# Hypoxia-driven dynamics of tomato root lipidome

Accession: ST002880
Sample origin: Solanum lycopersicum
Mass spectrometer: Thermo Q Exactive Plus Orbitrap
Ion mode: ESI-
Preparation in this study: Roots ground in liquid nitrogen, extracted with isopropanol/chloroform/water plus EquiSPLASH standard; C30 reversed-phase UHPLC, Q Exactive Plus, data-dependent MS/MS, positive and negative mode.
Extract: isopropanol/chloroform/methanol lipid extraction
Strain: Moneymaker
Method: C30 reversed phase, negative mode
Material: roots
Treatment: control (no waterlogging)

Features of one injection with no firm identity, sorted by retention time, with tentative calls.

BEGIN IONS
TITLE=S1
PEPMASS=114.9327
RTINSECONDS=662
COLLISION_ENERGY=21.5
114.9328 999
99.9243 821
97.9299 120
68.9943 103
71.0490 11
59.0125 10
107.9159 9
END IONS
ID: Reads as inorganic or metal-containing ion. A better scan would help confirm this. Estimated probability 0.78.

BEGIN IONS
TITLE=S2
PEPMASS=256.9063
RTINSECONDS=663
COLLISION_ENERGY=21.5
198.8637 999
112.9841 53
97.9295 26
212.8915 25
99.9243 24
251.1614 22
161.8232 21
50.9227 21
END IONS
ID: Reads as inorganic or metal-containing ion. A better scan would help confirm this. Estimated probability 0.78.

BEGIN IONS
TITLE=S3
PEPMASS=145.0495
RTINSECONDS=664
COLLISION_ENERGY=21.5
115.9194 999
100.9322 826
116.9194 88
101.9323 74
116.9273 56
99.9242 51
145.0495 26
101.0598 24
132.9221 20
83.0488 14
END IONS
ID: Reads as inorganic or metal-containing ion. Estimated probability 0.80. The spectrum may be mixed.

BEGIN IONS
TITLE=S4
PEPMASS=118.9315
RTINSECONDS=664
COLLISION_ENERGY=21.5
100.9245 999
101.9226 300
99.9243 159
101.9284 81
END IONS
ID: Reads as inorganic or metal-containing ion. Estimated probability 0.80. The spectrum may be mixed.

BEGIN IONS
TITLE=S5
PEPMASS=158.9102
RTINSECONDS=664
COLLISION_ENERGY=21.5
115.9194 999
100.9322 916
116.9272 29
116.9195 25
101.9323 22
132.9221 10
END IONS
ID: Reads as inorganic or metal-containing ion. Estimated probability 0.80. The spectrum may be mixed.

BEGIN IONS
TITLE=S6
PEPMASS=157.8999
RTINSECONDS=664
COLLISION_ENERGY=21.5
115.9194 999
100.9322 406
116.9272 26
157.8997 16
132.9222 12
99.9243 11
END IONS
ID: Reads as inorganic or metal-containing ion. Estimated probability 0.80.

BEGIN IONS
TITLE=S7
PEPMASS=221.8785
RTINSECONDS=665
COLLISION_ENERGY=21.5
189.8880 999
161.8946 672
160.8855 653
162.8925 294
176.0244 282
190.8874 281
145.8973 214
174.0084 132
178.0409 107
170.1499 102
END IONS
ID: Reads as inorganic or metal-containing ion. Estimated probability 0.80.

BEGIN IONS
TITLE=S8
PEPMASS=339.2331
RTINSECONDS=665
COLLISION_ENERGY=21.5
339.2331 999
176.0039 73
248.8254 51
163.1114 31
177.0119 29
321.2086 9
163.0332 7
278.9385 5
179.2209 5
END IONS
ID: Composition C23H31O2-; not identified further.

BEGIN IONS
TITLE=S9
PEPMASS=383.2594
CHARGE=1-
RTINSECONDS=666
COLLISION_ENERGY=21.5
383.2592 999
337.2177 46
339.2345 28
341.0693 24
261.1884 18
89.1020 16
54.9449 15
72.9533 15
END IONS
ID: Ion formula probably C25H35O3-.

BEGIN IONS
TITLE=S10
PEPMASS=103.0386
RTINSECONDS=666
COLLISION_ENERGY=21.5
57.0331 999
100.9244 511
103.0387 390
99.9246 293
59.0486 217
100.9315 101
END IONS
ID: Precursor loses CH2O2 to 57.0331. The spectrum may be mixed.

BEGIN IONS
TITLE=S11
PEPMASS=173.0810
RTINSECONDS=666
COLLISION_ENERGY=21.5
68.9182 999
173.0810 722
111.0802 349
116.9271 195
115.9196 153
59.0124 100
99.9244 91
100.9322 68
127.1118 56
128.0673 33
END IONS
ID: Reads as inorganic or metal-containing ion. A better scan would help confirm this. Estimated probability 0.78.

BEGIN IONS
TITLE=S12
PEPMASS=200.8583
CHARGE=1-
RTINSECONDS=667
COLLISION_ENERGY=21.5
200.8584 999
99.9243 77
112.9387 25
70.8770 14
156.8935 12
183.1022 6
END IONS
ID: Reads as inorganic or metal-containing ion. Estimated probability 0.65.

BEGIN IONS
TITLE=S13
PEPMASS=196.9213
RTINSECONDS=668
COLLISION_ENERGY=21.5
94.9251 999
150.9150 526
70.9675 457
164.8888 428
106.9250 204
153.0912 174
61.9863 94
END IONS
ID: Reads as inorganic or metal-containing ion. Estimated probability 0.80.

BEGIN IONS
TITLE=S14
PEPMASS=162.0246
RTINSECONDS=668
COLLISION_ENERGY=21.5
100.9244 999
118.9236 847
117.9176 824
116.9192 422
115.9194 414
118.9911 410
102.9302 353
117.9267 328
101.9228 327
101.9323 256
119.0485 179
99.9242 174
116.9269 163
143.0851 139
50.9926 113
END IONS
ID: Reads as inorganic or metal-containing ion. Estimated probability 0.80. The spectrum may be mixed.

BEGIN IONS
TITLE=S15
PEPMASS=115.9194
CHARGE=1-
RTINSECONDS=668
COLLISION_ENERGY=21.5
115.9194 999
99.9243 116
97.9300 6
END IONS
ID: Reads as inorganic or metal-containing ion. A better scan would help confirm this. Estimated probability 0.78.

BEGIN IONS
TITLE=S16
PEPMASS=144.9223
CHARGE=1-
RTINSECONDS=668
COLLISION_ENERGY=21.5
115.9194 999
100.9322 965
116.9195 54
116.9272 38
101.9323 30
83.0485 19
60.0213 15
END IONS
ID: Reads as inorganic or metal-containing ion. Estimated probability 0.80.

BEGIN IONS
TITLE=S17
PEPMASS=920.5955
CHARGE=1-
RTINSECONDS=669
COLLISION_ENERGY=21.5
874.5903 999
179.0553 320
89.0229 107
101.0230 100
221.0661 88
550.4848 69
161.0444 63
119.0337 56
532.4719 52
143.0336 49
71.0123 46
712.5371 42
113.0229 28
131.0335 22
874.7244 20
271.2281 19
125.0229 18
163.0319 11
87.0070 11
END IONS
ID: Ion formula probably C47H86NO16-. Estimated probability 0.69.
Assigned peaks: 874.5903 C46H84NO14- (loss of CH2O2); 712.5371 C40H74NO9-; 550.4848 C34H64NO4-; 532.4719 C34H62NO3-; 221.0661 C8H13O7-; 179.0553 C6H11O6-

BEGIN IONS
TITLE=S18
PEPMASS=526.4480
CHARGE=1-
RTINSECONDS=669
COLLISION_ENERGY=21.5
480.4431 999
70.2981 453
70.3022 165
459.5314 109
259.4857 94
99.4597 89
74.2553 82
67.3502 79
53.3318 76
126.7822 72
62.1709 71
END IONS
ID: Composition C31H60NO5-; not identified further. A better scan would help confirm this. Estimated probability 0.97.
Assigned peaks: 480.4431 C30H58NO3- (loss of CH2O2)

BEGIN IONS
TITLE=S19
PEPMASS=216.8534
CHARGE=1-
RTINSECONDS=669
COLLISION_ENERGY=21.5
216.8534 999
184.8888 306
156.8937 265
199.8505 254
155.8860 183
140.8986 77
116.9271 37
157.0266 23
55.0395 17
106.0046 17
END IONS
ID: Reads as inorganic or metal-containing ion. Estimated probability 0.80.
